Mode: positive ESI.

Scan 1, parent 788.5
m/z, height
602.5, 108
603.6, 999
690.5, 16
Tentative composition C42H79NO10P+. Retention time: 90.2 min. Energy setting: 35.

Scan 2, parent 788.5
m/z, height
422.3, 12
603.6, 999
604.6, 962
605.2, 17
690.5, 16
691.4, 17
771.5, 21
Tentative composition C42H79NO10P+. Confidence 0.52. Retention time: 90.9 min. Energy setting: 35.

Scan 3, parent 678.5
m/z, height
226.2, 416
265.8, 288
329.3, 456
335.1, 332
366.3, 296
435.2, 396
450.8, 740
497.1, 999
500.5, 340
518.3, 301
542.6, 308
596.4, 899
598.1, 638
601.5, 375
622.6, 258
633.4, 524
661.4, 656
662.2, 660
Tentative composition C36H73NO8P+. Retention time: 90.3 min. Energy setting: 35.

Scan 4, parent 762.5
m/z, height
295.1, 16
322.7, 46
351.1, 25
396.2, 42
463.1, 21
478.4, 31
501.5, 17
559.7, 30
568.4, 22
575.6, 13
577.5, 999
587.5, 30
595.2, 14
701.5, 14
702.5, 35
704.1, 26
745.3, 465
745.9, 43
Tentative composition C40H77NO10P+. Confidence 0.89. Retention time: 90.5 min. Energy setting: 35.

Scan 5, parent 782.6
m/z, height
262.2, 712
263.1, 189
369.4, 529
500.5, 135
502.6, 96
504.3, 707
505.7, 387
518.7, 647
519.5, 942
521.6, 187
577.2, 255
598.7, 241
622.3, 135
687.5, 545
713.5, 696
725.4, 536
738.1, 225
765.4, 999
Tentative composition C44H81NO8P+. Retention time: 91.3 min. Energy setting: 35.

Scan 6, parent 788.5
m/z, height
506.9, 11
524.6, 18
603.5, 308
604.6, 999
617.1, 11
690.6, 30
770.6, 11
C42H79NO10P+; most likely C42H78NO10P as [M+H]+. No structure assigned. Confidence 0.73. Retention time: 90.6 min. Energy setting: 35.

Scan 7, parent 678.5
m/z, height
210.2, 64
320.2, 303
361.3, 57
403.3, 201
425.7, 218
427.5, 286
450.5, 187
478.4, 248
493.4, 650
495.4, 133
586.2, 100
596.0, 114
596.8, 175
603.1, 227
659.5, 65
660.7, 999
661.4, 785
Tentative composition C36H73NO8P+. A better scan would help confirm this. Retention time: 91.3 min. Energy setting: 35.

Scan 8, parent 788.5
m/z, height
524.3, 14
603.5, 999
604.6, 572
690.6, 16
Tentative composition C42H79NO10P+. A better scan would help confirm this. Confidence 0.80. Retention time: 91.0 min. Energy setting: 35.

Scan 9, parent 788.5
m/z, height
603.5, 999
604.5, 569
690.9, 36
C42H79NO10P+; most likely C42H78NO10P as [M+H]+. No structure assigned. Confidence 0.72. Retention time: 91.4 min. Energy setting: 35.

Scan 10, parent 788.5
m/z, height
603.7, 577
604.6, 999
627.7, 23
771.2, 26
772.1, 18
Tentative composition C42H79NO10P+. A better scan would help confirm this. Confidence 0.88. Retention time: 91.4 min. Energy setting: 35.

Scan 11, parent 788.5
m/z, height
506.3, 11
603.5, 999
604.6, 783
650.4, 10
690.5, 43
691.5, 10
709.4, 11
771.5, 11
Tentative composition C42H79NO10P+. A better scan would help confirm this. Confidence 0.77. Retention time: 90.6 min. Energy setting: 35.

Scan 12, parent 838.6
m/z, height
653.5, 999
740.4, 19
Tentative composition C46H81NO10P+. A better scan would help confirm this. Confidence 0.74. Retention time: 91.7 min. Energy setting: 35.

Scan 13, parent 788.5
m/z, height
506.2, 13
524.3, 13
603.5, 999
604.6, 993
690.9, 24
Tentative composition C42H79NO10P+. A better scan would help confirm this. Confidence 0.88. Retention time: 91.3 min. Energy setting: 35.

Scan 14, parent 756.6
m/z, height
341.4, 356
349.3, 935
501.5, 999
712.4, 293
Tentative composition C42H79NO8P+. Confidence 0.62. Retention time: 91.5 min. Energy setting: 35.

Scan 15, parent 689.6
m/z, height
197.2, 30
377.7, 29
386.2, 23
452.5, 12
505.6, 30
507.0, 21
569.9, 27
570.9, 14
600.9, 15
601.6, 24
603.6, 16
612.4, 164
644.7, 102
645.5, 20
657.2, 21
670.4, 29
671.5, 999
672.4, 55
Likely inorganic or metal-containing ion. Confidence 0.65. Retention time: 90.6 min. Energy setting: 35.

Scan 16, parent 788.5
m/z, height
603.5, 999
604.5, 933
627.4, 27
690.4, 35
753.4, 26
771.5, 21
Likely the lipid PS 36:2 (C42H78NO10P, [M+H]+). Confidence 0.84. Retention time: 90.1 min. Energy setting: 35.

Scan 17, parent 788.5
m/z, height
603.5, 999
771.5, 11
Tentative composition C42H79NO10P+. A better scan would help confirm this. Confidence 0.71. Retention time: 90.7 min. Energy setting: 35.

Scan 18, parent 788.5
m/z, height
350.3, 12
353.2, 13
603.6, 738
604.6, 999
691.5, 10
Tentative composition C42H79NO10P+. A better scan would help confirm this. Confidence 0.70. Retention time: 90.2 min. Energy setting: 35.

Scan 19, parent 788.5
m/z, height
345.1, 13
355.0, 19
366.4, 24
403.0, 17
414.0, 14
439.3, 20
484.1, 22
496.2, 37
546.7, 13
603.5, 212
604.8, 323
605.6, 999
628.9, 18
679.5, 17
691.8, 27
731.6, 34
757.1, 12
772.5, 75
Tentative composition C42H79NO10P+. A better scan would help confirm this. Retention time: 91.5 min. Energy setting: 35.

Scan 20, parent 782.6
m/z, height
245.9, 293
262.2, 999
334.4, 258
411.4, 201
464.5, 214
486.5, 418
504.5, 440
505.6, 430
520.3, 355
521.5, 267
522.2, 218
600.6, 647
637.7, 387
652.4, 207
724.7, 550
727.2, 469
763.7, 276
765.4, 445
Tentative composition C44H81NO8P+. Retention time: 90.9 min. Energy setting: 35.

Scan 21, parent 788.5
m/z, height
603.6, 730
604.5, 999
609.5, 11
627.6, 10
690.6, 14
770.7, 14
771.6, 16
Tentative composition C42H79NO10P+. A better scan would help confirm this. Confidence 0.77. Retention time: 90.5 min. Energy setting: 35.

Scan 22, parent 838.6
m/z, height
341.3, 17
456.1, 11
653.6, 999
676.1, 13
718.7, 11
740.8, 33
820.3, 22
Tentative composition C46H81NO10P+. Confidence 0.75. Retention time: 91.7 min. Energy setting: 35.

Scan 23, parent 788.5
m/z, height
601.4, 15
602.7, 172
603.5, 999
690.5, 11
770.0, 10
Tentative composition C42H79NO10P+. Confidence 0.82. Retention time: 91.1 min. Energy setting: 35.

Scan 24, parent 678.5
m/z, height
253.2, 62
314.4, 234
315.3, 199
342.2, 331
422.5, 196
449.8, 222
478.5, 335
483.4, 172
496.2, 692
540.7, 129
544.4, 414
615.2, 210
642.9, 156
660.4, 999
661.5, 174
Tentative composition C36H73NO8P+. Retention time: 91.3 min. Energy setting: 35.

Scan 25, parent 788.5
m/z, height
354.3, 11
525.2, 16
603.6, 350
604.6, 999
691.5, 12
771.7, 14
Tentatively the lipid PS 36:2 (C42H78NO10P, [M+H]+). Confidence 0.69. Retention time: 91.0 min. Energy setting: 35.

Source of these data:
Listed for the study as a whole: food metagenome, blank sample
Instrument: LTQ-FT (Thermo Fisher Scientific)
Sample metadata: organism: food metagenome; food: Bread
Title: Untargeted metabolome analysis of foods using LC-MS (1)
